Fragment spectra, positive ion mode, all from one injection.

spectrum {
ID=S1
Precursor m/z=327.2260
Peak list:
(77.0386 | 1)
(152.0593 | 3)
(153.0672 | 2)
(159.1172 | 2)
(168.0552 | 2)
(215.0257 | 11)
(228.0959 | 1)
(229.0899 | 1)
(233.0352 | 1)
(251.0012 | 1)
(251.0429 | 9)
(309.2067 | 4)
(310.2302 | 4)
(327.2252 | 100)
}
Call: Low-mass fragments fit 77.0386 C6H5+. RT 148 s.

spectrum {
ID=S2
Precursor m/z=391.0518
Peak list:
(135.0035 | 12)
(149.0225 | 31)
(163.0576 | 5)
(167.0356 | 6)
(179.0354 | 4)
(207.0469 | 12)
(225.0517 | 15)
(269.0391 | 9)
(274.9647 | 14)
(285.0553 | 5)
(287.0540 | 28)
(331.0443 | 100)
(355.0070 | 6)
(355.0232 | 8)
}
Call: Formula candidates: C16H15N4O4S2+ 0.17. RT 22 s.

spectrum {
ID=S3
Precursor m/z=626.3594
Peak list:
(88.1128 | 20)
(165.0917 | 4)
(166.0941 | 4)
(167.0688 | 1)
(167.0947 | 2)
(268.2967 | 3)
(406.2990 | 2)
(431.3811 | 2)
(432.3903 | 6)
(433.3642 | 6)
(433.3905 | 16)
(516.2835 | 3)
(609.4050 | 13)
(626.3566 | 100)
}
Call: Low-mass fragments fit 165.0917 C10H13O2+, 88.1128 C5H14N+. RT 178 s.

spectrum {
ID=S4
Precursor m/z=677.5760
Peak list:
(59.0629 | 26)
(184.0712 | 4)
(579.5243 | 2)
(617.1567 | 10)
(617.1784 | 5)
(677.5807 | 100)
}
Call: Best ion formula, uncertain: C41H77N2O5+. Another ion of the same compound would help confirm this. RT 465 s.

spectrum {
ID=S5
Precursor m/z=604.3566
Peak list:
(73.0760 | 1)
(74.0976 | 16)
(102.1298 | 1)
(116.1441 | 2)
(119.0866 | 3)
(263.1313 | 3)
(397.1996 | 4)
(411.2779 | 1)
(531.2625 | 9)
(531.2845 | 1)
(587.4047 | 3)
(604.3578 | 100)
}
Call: Low-mass fragments fit 116.1441 C7H18N+, 73.0760 C3H9N2+. RT 128 s.

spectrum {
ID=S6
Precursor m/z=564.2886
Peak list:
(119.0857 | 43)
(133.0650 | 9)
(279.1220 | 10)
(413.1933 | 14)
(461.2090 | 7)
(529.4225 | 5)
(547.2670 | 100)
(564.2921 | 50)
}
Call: Best ion formula, uncertain: C33H42NO7+. (p = 0.57). RT 89 s.

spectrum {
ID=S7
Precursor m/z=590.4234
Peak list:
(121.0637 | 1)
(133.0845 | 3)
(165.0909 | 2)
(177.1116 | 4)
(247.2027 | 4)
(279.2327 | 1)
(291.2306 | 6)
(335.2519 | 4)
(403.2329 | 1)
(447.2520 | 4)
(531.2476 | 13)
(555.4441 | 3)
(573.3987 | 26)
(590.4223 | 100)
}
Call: Mass differences fit NH3 to 573.3987. Tentatively CCCCCCCCCc1ccc(OCCOCCOCCOCCOCCOCCOCCOCCO)cc1 or a related isomer (C31H56O9, [M+NH4]+). (p = 0.52). RT 84 s.
Possible structures for C31H56O9 [M+NH4]+ (probability): CCCCCCCCCc1ccc(OCCOCCOCCOCCOCCOCCOCCOCCO)cc1: 43%; CCCCCCC(C)(C)c1ccc(OCCOCCOCCOCCOCCOCCOCCOCCO)cc1: 11%; CCCCC(CCCC)c1ccc(OCCOCCOCCOCCOCCOCCOCCOCCO)cc1: 4%; CCC(C)CCC(CC)c1ccc(OCCOCCOCCOCCOCCOCCOCCOCCO)cc1: 4%; not listed: 38%

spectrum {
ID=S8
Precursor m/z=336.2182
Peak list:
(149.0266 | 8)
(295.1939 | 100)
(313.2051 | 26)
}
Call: Formula candidates: C16H34NO4S+ 0.12. RT 135 s.

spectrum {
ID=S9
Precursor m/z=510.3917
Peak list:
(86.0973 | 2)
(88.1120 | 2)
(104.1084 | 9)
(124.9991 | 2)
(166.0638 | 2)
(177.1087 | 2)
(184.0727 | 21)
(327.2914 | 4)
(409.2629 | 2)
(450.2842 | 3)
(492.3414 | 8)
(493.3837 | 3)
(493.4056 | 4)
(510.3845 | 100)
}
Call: Low-mass fragments fit 88.1120 C5H14N+, 86.0973 C5H12N+. RT 184 s.

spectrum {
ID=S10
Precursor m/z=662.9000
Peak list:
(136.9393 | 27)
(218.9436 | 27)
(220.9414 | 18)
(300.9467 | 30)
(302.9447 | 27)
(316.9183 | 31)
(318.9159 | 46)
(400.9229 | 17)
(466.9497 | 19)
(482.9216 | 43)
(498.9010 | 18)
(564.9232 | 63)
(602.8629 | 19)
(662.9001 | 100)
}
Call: Likely inorganic or metal-containing ion. (p = 0.80). RT 28 s.

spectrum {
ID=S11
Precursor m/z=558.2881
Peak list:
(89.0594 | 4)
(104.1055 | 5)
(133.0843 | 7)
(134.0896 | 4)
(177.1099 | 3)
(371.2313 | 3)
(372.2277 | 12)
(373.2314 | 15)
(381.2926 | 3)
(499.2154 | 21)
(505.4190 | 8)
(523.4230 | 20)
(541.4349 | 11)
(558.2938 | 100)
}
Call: Mass differences fit C3H9N to 499.2154. Low-mass fragments fit 89.0594 C4H9O2+. RT 92 s.

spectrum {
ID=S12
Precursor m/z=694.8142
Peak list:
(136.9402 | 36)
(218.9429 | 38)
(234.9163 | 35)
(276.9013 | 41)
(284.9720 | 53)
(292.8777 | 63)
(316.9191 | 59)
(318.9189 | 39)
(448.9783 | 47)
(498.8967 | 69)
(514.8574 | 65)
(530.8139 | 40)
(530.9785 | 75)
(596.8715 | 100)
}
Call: Likely inorganic or metal-containing ion. (p = 0.80). RT 24 s.

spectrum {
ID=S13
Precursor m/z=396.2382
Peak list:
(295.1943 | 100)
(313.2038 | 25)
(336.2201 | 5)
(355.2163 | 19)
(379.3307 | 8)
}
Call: No confident match or formula. RT 136 s.

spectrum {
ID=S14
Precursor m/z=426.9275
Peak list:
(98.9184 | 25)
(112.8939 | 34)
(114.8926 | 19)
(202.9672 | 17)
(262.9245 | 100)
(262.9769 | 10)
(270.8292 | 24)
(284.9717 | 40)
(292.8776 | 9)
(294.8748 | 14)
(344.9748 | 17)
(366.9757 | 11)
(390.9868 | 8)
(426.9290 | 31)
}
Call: Likely inorganic or metal-containing ion. (p = 0.80). RT 24 s.

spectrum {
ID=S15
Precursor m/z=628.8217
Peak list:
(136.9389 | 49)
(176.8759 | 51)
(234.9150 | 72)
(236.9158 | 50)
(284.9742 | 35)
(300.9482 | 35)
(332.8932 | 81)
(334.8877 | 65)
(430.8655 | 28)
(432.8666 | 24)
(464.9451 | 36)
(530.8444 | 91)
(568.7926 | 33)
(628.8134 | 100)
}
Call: Likely inorganic or metal-containing ion. (p = 0.80). RT 30 s.

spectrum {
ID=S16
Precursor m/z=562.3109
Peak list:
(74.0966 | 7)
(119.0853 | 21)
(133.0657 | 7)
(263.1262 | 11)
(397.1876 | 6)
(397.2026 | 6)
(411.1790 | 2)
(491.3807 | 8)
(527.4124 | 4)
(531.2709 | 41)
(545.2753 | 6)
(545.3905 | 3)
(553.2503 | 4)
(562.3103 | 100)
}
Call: Mass differences fit CH5N to 531.2709. Low-mass fragments fit 119.0853 C9H11+, 74.0966 C4H12N+. Formula candidates: C27H49NO9P+ 0.14. RT 127 s.

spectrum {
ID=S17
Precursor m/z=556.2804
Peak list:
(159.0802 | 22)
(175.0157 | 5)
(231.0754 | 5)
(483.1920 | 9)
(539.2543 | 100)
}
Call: Mass differences fit NH3 to 539.2543. Formula candidates: C30H39FN3O6+ 0.15; C33H38N3O5+ 0.13. RT 176 s.

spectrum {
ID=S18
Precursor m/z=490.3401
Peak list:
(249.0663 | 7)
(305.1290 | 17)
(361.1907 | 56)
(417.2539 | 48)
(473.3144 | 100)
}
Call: Mass differences fit NH3 to 473.3144. Best ion formula, uncertain: C29H49NO3P+. (p = 0.64). RT 279 s.
Possible structures for C29H45O3P [M+NH4]+ (probability): bis(2,4-ditert-butylphenyl) methyl phosphite, COP(Oc1ccc(C(C)(C)C)cc1C(C)(C)C)Oc1ccc(C(C)(C)C)cc1C(C)(C)C: 30%; CC(C)(C)c1ccc(OP(C)(=O)Oc2ccc(C(C)(C)C)cc2C(C)(C)C)c(C(C)(C)C)c1: 11%; not listed: 59%

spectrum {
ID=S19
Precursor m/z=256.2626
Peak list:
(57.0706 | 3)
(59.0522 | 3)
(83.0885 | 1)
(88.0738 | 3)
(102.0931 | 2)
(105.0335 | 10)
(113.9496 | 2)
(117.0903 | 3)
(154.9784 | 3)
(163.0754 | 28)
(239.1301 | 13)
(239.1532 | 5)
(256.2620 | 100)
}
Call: Best ion formula, uncertain: C16H34NO+. This spectrum alone may not be enough to confirm it. RT 148 s.

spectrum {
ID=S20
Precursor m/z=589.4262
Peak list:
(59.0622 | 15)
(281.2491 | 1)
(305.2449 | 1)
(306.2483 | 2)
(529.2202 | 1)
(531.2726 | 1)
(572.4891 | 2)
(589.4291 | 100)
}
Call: Ion formula C30H62NaO9+; adduct and structure open. Another ion of the same compound would help confirm this. RT 145 s.

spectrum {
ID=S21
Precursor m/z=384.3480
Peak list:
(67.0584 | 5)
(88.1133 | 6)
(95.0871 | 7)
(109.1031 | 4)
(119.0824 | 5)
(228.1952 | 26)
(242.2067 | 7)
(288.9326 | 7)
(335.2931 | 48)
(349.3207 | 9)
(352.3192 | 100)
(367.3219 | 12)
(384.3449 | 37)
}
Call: Mass differences fit NH3 to 367.3219. Ion formula C23H46NO3+; adduct and structure open. This scan alone may not settle the call. (p = 0.94). RT 114 s.
Possible structures for C23H45NO3 [M+H]+ (probability): Serinolamide A, CCCCCCCCCCCCCC=CCCC(=O)N(C)C(CO)COC: 38%; methyl 4-(octadecylamino)-4-oxobutanoate, CCCCCCCCCCCCCCCCCCNC(=O)CCC(=O)OC: 8%; CCCCCCCCCCCCCCCC=C(C)C(=O)NC(CO)COC: 7%; not listed: 47%

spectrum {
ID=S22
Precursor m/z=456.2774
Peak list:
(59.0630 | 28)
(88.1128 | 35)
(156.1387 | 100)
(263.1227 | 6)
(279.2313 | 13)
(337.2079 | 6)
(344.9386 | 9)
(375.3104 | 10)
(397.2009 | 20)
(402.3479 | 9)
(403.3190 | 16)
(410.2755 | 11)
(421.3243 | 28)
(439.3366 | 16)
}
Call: Low-mass fragments fit 156.1387 C9H18NO+, 88.1128 C5H14N+. Formula candidates: C24H42NO5S+ 0.11. RT 69 s.

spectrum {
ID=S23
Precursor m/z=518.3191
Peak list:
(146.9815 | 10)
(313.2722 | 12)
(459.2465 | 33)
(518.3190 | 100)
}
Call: Mass differences fit C3H9N to 459.2465. A weak lead: LPC 16:0, C24H50NO7P, [M+Na]+. (p = 0.64). RT 89 s.

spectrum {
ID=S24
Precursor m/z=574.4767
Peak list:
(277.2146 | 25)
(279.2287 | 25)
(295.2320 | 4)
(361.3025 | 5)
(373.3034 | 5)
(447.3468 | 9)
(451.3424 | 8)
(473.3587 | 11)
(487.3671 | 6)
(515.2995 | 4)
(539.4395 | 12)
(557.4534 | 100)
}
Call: Mass differences fit NH3 to 557.4534, H2O + NH3 to 539.4395. RT 216 s.

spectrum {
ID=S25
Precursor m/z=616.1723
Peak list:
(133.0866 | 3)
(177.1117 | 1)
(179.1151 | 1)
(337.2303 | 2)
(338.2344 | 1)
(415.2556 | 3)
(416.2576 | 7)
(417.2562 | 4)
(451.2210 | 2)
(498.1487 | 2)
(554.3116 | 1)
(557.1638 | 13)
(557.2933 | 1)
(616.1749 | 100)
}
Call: Low-mass fragments fit 133.0866 C6H13O3+. RT 119 s.

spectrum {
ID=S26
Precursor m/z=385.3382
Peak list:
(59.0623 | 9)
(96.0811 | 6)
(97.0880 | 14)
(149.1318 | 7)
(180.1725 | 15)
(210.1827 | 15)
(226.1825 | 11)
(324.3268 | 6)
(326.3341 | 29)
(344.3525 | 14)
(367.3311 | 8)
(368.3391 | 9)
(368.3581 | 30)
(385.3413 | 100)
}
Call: Low-mass fragments fit 149.1318 C11H17+, 96.0811 C6H10N+. RT 262 s.

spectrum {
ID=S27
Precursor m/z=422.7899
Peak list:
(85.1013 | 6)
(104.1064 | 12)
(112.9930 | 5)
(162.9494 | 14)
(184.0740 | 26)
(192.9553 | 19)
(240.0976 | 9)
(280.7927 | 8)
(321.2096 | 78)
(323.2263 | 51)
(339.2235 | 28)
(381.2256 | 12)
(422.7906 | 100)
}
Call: Low-mass fragments fit 104.1064 C5H14NO+, 85.1013 C6H13+. RT 148 s.

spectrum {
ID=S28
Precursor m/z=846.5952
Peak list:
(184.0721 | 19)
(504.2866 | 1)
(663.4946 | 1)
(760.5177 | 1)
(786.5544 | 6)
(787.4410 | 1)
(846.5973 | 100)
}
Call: Best ion formula, uncertain: C49H85NO8P+. (p = 0.61). RT 359 s.

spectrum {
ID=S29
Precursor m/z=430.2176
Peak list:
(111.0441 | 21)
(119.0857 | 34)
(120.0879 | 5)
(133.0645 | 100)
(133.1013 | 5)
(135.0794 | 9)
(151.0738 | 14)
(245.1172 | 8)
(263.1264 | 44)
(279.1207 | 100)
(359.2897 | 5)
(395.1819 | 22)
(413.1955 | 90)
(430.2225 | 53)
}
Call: Mass differences fit H2O + NH3 to 395.1819. Low-mass fragments fit 133.1013 C10H13+, 119.0857 C9H11+. RT 48 s.

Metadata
Organism or sample type: Homo sapiens
Material: plasma
Clinical group: Coats disease
Title: Metabolomics Workbench ST000669 - GNPS - Characterization of Retinal Exudates in Coats Disease - lipid profile
Accession: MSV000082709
